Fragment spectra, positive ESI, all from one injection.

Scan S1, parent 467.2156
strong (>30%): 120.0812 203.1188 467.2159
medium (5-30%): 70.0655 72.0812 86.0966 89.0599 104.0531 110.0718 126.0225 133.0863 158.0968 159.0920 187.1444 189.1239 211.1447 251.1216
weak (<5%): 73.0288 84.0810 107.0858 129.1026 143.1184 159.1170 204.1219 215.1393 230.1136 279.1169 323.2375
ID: Tentatively JBIR-94, COc1cc(CCC(=O)NCCCCNC(=O)CCc2ccc(O)c(OC)c2)ccc1O (C24H32N2O6, [M+Na]+). This ion alone may not settle the call. (p = 0.54). RT 168 s.

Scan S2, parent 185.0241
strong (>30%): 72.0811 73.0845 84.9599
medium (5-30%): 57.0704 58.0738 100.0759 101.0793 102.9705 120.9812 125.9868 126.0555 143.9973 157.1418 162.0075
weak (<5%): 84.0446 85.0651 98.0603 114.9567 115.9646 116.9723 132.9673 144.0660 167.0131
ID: No formula scored well. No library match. RT 169 s.

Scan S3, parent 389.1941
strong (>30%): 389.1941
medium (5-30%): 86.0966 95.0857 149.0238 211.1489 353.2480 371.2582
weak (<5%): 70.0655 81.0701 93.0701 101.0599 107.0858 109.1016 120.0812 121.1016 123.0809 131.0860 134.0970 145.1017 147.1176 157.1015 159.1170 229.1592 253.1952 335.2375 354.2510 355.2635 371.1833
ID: Neutral losses: H2O to 371.1833. By mass alone: 120.0812 C8H10N+, 107.0858 C8H11+, 95.0857 C7H11+, 86.0966 C5H12N+, 70.0655 C4H8N+. No formula scored well. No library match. RT 170 s.

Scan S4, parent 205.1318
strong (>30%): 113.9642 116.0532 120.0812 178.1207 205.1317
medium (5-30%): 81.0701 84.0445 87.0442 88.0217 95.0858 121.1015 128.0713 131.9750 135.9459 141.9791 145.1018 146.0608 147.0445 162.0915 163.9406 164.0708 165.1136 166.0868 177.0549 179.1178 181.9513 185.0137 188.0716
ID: Neutral losses: HCN to 178.1207. Ion formula C10H18N2NaO+; adduct and structure open. This ion alone may not settle the call. RT 172 s.

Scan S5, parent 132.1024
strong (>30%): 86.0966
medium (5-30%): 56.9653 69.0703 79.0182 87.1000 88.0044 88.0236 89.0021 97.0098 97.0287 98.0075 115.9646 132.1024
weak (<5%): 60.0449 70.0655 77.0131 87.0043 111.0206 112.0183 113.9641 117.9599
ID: Neutral losses: CH2O2 to 86.0966. Fragments: 86.0966 C5H12N+, 69.0703 C5H9+, 60.0449 C2H6NO+. Likely formula C6H13NO2 ([M+H]+, ion C6H14NO2+). Some main peaks are unassigned, so the spectrum may be mixed. RT 173 s.

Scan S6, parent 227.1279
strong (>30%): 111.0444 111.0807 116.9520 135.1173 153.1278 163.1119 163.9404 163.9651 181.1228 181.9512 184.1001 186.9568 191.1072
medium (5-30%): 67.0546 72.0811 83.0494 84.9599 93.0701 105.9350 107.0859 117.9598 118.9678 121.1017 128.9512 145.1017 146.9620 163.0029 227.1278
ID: Neutral losses: 2 H2O to 191.1072, CH2O2 to 181.1228, CH2O2 + H2O to 163.1119, C2H2O3 to 153.1278. By mass alone: 163.1119 C11H15O+, 153.1278 C10H17O+, 135.1173 C10H15+, 111.0807 C7H11O+, 111.0444 C6H7O2+. No formula scored well. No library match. RT 179 s.

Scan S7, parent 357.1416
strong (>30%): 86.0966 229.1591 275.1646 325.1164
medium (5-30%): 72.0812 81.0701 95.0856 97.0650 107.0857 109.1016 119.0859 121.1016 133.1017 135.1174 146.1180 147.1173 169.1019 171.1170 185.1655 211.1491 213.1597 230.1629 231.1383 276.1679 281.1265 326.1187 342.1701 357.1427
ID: Neutral losses: CH4O to 325.1164. Ion formula probably C17H22N2NaO5+. This ion alone may not settle the call. (p = 0.75). RT 179 s.

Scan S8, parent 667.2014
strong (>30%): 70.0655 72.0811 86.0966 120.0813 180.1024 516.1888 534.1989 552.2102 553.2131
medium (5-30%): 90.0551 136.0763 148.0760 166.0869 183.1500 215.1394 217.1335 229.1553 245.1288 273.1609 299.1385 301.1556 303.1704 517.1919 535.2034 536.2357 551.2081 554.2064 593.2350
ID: By mass alone: 136.0763 C8H10NO+, 120.0813 C8H10N+, 86.0966 C5H12N+, 72.0811 C4H10N+, 70.0655 C4H8N+. No formula scored well. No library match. RT 184 s.

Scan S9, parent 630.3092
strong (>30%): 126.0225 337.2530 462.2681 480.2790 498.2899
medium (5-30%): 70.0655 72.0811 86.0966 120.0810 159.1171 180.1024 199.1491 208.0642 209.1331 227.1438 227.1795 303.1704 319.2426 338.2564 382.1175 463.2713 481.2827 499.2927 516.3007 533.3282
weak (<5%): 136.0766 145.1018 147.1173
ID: Ion formula C26H52N3O10S2+; adduct and structure open. This ion alone may not settle the call. (p = 0.97). RT 195 s.

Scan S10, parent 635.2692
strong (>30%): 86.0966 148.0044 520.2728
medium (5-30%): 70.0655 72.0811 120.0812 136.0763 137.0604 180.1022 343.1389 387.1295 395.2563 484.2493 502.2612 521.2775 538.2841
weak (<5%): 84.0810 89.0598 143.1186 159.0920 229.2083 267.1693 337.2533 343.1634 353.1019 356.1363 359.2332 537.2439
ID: By mass alone: 137.0604 C8H9O2+, 120.0812 C8H10N+, 86.0966 C5H12N+, 72.0811 C4H10N+, 70.0655 C4H8N+. No formula scored well. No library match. RT 196 s.

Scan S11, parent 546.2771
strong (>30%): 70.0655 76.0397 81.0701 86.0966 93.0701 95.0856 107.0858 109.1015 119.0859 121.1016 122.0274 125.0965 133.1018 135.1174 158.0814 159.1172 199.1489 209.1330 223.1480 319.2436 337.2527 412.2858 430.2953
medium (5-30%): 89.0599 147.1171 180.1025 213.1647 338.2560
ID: Ion formula probably C23H40N5O10+. The call may need more than this one scan. (p = 0.55). RT 206 s.

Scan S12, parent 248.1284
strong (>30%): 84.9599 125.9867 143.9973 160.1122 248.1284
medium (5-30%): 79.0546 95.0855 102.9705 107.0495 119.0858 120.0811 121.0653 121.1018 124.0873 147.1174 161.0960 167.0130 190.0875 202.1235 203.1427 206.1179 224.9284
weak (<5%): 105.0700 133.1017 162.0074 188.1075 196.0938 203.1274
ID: Neutral losses: C2H2O to 206.1179, CH2O2 to 202.1235. Fragments: 206.1179 C12H16NO2+, 202.1235 C13H16NO+, 160.1122 C11H14N+, 120.0811 C8H10N+. Ion formula probably C14H18NO3+. Some main peaks are unassigned, so the spectrum may be mixed. RT 207 s.

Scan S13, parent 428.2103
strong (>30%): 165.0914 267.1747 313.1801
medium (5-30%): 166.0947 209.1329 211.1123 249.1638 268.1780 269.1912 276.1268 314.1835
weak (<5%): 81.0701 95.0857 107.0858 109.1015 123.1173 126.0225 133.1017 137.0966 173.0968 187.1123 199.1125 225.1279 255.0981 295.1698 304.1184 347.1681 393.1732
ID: Ion formula C21H34NO6S+; adduct and structure open. A better scan would help confirm this. (p = 0.92). RT 209 s.

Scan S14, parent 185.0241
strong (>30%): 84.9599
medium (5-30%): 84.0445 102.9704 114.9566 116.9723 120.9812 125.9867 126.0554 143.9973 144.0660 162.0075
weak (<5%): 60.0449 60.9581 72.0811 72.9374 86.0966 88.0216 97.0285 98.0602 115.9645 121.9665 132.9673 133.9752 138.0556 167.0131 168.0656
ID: Likely calcium adduct ion: CaC5H9N2O3+. (p = 0.68). RT 214 s.

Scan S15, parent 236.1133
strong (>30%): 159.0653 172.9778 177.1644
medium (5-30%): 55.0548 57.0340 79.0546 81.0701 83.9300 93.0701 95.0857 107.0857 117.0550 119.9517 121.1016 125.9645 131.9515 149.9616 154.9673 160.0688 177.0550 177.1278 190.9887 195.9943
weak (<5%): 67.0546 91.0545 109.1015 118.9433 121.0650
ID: Assigned ions: 159.0653 C7H11O4+, 93.0701 C7H9+, 79.0546 C6H7+. [M+NH4]+ of C9H14O6; probably triacetin, CC(=O)OCC(COC(C)=O)OC(C)=O or a near isomer. Some main peaks are unassigned, so the spectrum may be mixed. RT 216 s.

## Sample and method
Species: Mus musculus
MS platform: Q Exactive
Study design: Fecal samples from additional Ldlr-/- mice were collected over time to study how diet and intermittent hypoxia and hypercapnia affect the gut metabolome, especially microbial conjugated bile acids. The design is longitudinal with repeated fecal sampling per mouse.
This injection: material: feces
Data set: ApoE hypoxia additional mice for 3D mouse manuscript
